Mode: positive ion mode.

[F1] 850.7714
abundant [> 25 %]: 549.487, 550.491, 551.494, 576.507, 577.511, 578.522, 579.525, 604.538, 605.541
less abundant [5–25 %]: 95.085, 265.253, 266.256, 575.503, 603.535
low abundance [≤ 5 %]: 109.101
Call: Tentative composition C53H102NO6+. The selected precursor is its M+2 isotope peak. RT = 70.5 min

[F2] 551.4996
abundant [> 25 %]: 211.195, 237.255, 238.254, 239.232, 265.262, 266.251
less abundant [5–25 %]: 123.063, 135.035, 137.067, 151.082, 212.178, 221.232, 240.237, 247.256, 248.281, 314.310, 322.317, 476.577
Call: The ion is C35H67O4+. This scan alone may not settle the call. RT = 70.5 min

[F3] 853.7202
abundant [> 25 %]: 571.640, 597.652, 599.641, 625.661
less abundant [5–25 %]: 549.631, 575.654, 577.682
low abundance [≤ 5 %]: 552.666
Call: The ion is C53H98NaO6+. This scan alone may not settle the call. RT = 70.6 min

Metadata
Sample origin: Homo sapiens
Acquired on: LTQ Orbitrap Velos
Sample: time: 7 hours; method: lipidomics, positive mode; material: Calu-3 2B4 cells; treatment: MERS-CoV delta35 mutant infection
Dataset: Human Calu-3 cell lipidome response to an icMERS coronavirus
